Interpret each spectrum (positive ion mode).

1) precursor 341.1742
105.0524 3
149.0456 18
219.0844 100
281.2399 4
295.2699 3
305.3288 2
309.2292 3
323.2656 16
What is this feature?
Ion formula C21H25O4+; adduct and structure open. This scan alone may not settle the call. Much of the strong signal is not assigned to this ion. tR 11.1 min.

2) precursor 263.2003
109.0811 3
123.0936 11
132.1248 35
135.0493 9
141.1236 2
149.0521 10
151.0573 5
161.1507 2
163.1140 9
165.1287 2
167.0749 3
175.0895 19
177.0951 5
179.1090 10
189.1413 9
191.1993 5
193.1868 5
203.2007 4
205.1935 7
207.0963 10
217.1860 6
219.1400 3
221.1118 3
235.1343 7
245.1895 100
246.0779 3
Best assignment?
Ion formula probably C17H27O2+. Confidence 0.90. tR 11.1 min.
Annotated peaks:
m/z 205.1935 C15H25+
m/z 245.1895 C17H25O+

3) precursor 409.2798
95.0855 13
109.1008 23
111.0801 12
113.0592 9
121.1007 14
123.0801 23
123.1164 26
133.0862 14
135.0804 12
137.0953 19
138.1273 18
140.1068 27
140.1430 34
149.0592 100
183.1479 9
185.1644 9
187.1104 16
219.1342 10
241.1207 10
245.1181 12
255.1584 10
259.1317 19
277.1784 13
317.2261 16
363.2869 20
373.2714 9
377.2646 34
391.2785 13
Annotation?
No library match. No confident formula. By mass alone: 140.1430 C9H18N+, 138.1273 C9H16N+, 133.0862 C6H13O3+, 123.1164 C9H15+, 121.1007 C9H13+, 109.1008 C8H13+, 95.0855 C7H11+. tR 11.2 min.

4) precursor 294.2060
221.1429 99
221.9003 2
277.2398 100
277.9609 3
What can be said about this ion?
Ion formula C17H28NO3+; adduct and structure open. This scan alone may not settle the call. Much of the strong signal is not assigned to this ion. tR 11.3 min.

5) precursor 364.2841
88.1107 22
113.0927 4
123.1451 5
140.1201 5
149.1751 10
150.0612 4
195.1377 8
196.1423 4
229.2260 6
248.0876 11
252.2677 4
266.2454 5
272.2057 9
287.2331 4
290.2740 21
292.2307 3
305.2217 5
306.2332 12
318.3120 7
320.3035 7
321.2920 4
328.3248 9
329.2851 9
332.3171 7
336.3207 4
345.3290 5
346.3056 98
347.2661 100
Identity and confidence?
Ion formula probably C22H38NO3+. Much of the strong signal is not assigned to this ion. tR 11.4 min.

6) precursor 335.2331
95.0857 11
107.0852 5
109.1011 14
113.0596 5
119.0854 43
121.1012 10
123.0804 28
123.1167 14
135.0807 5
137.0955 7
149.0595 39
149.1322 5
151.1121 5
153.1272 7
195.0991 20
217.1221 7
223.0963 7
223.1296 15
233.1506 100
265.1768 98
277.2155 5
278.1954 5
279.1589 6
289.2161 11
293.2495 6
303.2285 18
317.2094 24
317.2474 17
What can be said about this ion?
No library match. No confident formula. By mass alone: 123.1167 C9H15+, 121.1012 C9H13+, 119.0854 C9H11+, 109.1011 C8H13+, 107.0852 C8H11+, 95.0857 C7H11+. tR 11.4 min.

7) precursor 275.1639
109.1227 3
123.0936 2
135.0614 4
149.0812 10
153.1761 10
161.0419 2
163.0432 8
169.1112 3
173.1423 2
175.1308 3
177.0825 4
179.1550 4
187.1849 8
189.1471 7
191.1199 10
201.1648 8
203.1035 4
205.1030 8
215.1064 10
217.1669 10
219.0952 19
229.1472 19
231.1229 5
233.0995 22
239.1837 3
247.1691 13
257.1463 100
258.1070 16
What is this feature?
Ion formula probably C17H23O3+. This scan alone may not settle the call. Much of the strong signal is not assigned to this ion. tR 11.6 min.

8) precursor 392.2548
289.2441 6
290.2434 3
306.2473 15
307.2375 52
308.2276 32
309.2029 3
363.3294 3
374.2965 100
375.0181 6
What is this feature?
Ion formula C21H34N3O4+; adduct and structure open. This scan alone may not settle the call. Much of the strong signal is not assigned to this ion. tR 11.7 min.

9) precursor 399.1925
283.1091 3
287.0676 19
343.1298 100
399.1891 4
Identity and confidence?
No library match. Candidate ion formulas, none certain: C20H32O6P+, score 0.25. Precursor loses C4H8 to 343.1298. tR 11.8 min.

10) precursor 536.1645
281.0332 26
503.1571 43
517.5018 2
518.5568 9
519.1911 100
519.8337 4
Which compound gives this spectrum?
Reads as siloxane background ion. This scan alone may not settle the call. Confidence 0.93. tR 11.8 min.

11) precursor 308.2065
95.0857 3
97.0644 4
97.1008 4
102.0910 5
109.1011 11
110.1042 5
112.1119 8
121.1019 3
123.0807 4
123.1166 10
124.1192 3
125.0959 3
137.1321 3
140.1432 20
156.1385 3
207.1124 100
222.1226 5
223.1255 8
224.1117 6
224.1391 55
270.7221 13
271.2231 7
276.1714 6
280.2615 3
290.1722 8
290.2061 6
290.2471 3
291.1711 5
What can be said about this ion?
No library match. No confident formula. By mass alone: 140.1432 C9H18N+, 112.1119 C7H14N+. tR 11.9 min.

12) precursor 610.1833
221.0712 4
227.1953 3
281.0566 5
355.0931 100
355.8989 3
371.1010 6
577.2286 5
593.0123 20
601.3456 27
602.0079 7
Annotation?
Reads as siloxane background ion. This scan alone may not settle the call. Confidence 0.93. tR 11.9 min.

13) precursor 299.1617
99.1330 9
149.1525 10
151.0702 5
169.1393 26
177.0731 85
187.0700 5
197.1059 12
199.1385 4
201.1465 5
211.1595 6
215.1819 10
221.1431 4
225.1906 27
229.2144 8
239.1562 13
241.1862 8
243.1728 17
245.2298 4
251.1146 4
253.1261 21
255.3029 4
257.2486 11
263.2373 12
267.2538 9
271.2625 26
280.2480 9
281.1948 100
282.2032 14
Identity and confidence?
Ion formula probably C17H24NaO3+. Another ion of the same compound would help confirm this. Much of the strong signal is not assigned to this ion. tR 11.9 min.

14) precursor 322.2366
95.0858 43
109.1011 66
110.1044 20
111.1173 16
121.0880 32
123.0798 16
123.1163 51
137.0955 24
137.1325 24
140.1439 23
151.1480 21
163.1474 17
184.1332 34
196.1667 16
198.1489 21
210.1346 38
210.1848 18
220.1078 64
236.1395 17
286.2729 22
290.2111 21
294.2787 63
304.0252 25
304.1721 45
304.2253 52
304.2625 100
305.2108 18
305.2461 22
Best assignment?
Ion formula C19H32NO3+; adduct and structure open. Confidence 0.93. tR 12.0 min.
Annotated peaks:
m/z 95.0858 C7H11+
m/z 109.1011 C8H13+
m/z 111.1173 C8H15+
m/z 121.0880 C8H11N+•
m/z 123.0798 C8H11O+
m/z 123.1163 C9H15+
m/z 137.0955 C9H13O+
m/z 137.1325 C10H17+
m/z 140.1439 C9H18N+
m/z 151.1480 C11H19+
m/z 163.1474 C12H19+
m/z 184.1332 C10H18NO2+
m/z 198.1489 C11H20NO2+
m/z 210.1848 C13H24NO+
m/z 220.1078 C13H16O3+•
m/z 236.1395 C14H20O3+•
m/z 290.2111 C18H28NO2+
m/z 304.2253 C19H30NO2+
m/z 305.2108 C19H29O3+

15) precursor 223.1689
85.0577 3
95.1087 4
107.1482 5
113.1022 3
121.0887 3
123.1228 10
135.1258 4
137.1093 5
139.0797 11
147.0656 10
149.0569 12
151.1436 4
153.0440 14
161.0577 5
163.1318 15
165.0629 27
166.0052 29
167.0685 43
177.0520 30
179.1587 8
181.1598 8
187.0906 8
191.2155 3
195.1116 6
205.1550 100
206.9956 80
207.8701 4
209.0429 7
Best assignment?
Ion formula probably C14H23O2+. This scan alone may not settle the call. Much of the strong signal is not assigned to this ion. tR 12.0 min.

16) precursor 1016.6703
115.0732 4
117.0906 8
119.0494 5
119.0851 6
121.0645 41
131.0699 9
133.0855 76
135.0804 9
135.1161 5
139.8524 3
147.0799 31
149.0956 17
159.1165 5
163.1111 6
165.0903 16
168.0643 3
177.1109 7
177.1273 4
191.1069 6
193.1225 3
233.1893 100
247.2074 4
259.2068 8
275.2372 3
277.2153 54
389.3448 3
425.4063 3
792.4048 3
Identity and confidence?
Likely formula C50H94O19 ([M+NH4]+, ion C50H98NO19+). Confidence 0.72. tR 12.1 min.
Ranked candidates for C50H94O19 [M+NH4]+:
CC(C)(C)CC(C)(C)c1ccc(OCCOCCOCCOCCOCCOCCOCCOCCOCCOCCOCCOCCOCCOCCOCCOCCOCCOCCO)cc1 16%
CCCCCCCCc1ccc(OCCOCCOCCOCCOCCOCCOCCOCCOCCOCCOCCOCCOCCOCCOCCOCCOCCOCCO)cc1 16%
other 68%
Annotated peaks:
m/z 117.0906 C6H13O2+
m/z 119.0494 C8H7O+
m/z 119.0851 C9H11+
m/z 121.0645 C8H9O+
m/z 131.0699 C6H11O3+
m/z 133.0855 C6H13O3+
m/z 135.0804 C9H11O+
m/z 135.1161 C10H15+
m/z 147.0799 C10H11O+
m/z 149.0956 C10H13O+
m/z 159.1165 C12H15+
m/z 163.1111 C11H15O+
m/z 165.0903 C10H13O2+
m/z 177.1109 C8H17O4+
m/z 191.1069 C12H15O2+
m/z 233.1893 C16H25O+
m/z 259.2068 C18H27O+
m/z 277.2153 C18H29O2+

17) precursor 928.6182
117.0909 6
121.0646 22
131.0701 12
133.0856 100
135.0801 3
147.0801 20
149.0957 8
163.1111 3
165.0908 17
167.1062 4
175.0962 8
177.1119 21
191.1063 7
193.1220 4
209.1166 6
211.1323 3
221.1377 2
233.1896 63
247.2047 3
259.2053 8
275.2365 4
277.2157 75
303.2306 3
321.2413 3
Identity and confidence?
[M+NH4]+ of C46H86O17; a weak lead is CCCCCCCCc1ccc(OCCOCCOCCOCCOCCOCCOCCOCCOCCOCCOCCOCCOCCOCCOCCOCCO)cc1 or something close to it. Confidence 0.50. tR 12.1 min.
Ranked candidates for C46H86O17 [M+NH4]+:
CC(C)(C)CC(C)(C)c1ccc(OCCOCCOCCOCCOCCOCCOCCOCCOCCOCCOCCOCCOCCOCCOCCOCCO)cc1 27%
CCCCCCCCc1ccc(OCCOCCOCCOCCOCCOCCOCCOCCOCCOCCOCCOCCOCCOCCOCCOCCO)cc1 13%
other 60%
Annotated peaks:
m/z 117.0909 C6H13O2+
m/z 121.0646 C8H9O+
m/z 131.0701 C6H11O3+
m/z 133.0856 C6H13O3+
m/z 147.0801 C10H11O+
m/z 149.0957 C10H13O+
m/z 165.0908 C10H13O2+
m/z 175.0962 C8H15O4+
m/z 177.1119 C8H17O4+
m/z 191.1063 C12H15O2+
m/z 209.1166 C12H17O3+
m/z 233.1896 C16H25O+
m/z 259.2053 C18H27O+
m/z 277.2157 C18H29O2+

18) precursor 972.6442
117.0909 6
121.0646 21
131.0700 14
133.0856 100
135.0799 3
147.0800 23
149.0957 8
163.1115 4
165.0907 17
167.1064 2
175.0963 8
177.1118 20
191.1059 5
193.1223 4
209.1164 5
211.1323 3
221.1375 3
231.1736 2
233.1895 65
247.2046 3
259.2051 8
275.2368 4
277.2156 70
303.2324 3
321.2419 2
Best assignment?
Likely formula C48H90O18 ([M+NH4]+, ion C48H94NO18+). Confidence 0.71. tR 12.1 min.
Ranked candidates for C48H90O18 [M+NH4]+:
CC(C)(C)CC(C)(C)c1ccc(OCCOCCOCCOCCOCCOCCOCCOCCOCCOCCOCCOCCOCCOCCOCCOCCOCCO)cc1 20%
CCCCCCCCc1ccc(OCCOCCOCCOCCOCCOCCOCCOCCOCCOCCOCCOCCOCCOCCOCCOCCOCCO)cc1 18%
other 62%
Annotated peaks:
m/z 117.0909 C6H13O2+
m/z 121.0646 C8H9O+
m/z 131.0700 C6H11O3+
m/z 133.0856 C6H13O3+
m/z 147.0800 C10H11O+
m/z 149.0957 C10H13O+
m/z 163.1115 C11H15O+
m/z 165.0907 C10H13O2+
m/z 175.0963 C8H15O4+
m/z 177.1118 C8H17O4+
m/z 191.1059 C12H15O2+
m/z 209.1164 C12H17O3+
m/z 233.1895 C16H25O+
m/z 259.2051 C18H27O+
m/z 277.2156 C18H29O2+

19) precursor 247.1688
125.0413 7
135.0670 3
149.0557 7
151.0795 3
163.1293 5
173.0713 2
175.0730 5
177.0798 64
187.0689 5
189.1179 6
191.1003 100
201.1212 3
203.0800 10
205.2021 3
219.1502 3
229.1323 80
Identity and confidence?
Ion formula C16H23O2+; adduct and structure open. This scan alone may not settle the call. Much of the strong signal is not assigned to this ion. tR 12.2 min.

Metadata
Sample origin: Homo sapiens
Acquired on: LTQ Orbitrap Velos
Treatment: mock infection (control)
Time: 48 h
Method: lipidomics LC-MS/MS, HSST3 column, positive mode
Material: primary lung fibroblasts
Title: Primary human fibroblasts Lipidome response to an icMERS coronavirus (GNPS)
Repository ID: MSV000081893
